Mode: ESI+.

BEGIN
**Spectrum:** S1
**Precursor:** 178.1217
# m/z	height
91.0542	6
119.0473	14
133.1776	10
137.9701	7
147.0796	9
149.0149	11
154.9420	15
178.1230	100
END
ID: Losses from the precursor: CH5N to 147.0796, C3H9N to 119.0473. Ion formula C11H16NO+; adduct and structure open. This scan alone may not settle the call. Retention time: 160 s.

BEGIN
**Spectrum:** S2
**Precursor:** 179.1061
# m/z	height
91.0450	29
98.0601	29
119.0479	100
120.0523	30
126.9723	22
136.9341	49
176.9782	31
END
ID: C11H15O2+; most likely C11H14O2 as [M+H]+. No structure assigned. Retention time: 203 s.

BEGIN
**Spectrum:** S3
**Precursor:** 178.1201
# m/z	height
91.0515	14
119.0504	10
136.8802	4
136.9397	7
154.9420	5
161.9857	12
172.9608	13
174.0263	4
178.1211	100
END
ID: Ion formula probably C9H17NNaO+. This scan alone may not settle the call. Retention time: 218 s.

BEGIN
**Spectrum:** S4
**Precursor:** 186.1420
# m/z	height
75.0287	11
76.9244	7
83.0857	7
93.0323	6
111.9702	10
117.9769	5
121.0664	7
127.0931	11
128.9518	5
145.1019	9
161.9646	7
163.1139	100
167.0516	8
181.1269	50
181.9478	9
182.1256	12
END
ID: Fragments with one fitting formula: 145.1019 C11H13+. No confident formula. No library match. Retention time: 223 s.

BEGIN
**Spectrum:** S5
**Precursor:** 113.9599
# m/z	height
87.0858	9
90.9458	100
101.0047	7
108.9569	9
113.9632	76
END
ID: Likely inorganic or metal-containing ion. Retention time: 236 s.

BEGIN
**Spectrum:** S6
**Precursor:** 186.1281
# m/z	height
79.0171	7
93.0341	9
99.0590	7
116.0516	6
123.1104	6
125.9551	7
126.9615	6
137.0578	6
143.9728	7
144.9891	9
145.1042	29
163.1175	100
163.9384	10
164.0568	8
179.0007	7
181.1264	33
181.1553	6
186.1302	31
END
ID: No confident formula. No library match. Retention time: 237 s.

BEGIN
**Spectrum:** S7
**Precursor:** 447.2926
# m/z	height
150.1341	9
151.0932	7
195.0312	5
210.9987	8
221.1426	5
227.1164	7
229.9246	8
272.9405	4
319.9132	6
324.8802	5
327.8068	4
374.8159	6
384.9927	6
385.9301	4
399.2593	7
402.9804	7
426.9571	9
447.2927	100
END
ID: Ion formula probably C21H44NaO8+. Another ion of the same compound would help confirm this. Retention time: 243 s.

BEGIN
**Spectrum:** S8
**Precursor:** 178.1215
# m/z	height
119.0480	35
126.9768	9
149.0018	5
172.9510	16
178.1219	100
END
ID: Losses from the precursor: C3H9N to 119.0480. Ion formula probably C11H16NO+. This scan alone may not settle the call. Retention time: 251 s.
Possible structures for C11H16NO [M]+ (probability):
  (2-formylphenyl)methyl-trimethylazanium, C[N+](C)(C)Cc1ccccc1C=O: 0.16
  [(E)-2-(4-hydroxyphenyl)ethenyl]-trimethylazanium, C[N+](C)(C)C=Cc1ccc(O)cc1: 0.04
  trimethyl(phenacyl)azanium, C[N+](C)(C)CC(=O)c1ccccc1: 0.03
  trimethyl-(4-methylbenzoyl)azanium, Cc1ccc(C(=O)[N+](C)(C)C)cc1: 0.03
  none of these: 0.74

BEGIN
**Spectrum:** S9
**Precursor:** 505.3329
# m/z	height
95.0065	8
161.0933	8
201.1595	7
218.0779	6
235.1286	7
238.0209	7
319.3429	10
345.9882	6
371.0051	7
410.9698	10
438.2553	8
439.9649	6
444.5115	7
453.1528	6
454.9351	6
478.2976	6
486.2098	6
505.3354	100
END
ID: Ion formula probably C24H50NaO9+. Another ion of the same compound would help confirm this. Retention time: 262 s.

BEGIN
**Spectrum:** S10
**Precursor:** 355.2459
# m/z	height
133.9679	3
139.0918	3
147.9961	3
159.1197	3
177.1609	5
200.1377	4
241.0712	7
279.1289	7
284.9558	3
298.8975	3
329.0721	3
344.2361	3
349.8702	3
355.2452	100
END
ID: Ion formula C18H36NaO5+; adduct and structure open. Another ion of the same compound would help confirm this. Retention time: 286 s.

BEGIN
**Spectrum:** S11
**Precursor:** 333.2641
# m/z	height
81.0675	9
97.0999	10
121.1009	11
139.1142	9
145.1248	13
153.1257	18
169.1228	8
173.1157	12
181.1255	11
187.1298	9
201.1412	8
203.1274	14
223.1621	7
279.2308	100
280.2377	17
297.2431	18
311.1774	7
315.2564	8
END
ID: Losses from the precursor: 2 H2O to 297.2431, 3 H2O to 279.2308. Assigned ions: 297.2431 C18H33O3+, 279.2308 C18H31O2+, 203.1274 C10H19O4+, 169.1228 C10H17O2+, 121.1009 C9H13+. C18H37O5+; most likely C18H36O5 as [M+H]+. No structure assigned. Class: Fatty Acyls. Retention time: 287 s.

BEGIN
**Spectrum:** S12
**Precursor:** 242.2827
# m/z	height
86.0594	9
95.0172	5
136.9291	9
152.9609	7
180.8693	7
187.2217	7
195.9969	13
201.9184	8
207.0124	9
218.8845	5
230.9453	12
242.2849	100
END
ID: Ion formula probably C16H36N+. This scan alone may not settle the call. Retention time: 289 s.

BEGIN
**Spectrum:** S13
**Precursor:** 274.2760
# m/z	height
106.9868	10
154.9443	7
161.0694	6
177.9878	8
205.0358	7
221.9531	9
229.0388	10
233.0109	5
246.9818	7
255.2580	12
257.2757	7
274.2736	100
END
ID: Ion formula probably C16H36NO2+. This scan alone may not settle the call. Retention time: 290 s.

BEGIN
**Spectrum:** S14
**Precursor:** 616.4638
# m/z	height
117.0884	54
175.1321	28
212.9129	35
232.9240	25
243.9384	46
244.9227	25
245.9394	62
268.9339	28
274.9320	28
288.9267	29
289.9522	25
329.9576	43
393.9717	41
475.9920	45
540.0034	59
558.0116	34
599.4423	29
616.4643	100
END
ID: Ion formula probably C30H66NO11+. This scan alone may not settle the call. Some main peaks are unassigned, so the spectrum may be mixed. Retention time: 300 s.

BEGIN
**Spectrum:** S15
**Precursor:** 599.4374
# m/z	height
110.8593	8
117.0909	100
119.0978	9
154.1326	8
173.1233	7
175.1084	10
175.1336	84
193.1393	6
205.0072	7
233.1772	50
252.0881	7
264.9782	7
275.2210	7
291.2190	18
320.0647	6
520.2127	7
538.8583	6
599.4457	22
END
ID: Fragments: 275.2210 C15H31O4+, 175.1336 C9H19O3+, 117.0909 C6H13O2+. [M+H]+ of C30H62O11; best candidate, uncertain: PPG (10), CC(O)COC(C)COC(C)COC(C)COC(C)COC(C)COC(C)COC(C)COC(C)COC(C)CO. Retention time: 301 s.
Possible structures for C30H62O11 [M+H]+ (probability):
  PPG (10), CC(O)COC(C)COC(C)COC(C)COC(C)COC(C)COC(C)COC(C)COC(C)COC(C)CO: 0.63
  CC(O)COC(C)COC(C)COC(C)COC(C)COCC(C)OCC(C)OCC(C)OCC(C)OCC(C)O: 0.18
  none of these: 0.19

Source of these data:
Mass spectrometer: maXis
Study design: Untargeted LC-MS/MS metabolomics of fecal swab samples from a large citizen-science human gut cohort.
Run type: blank
Study: AmericanGut3K dataset
Keywords: Fecal
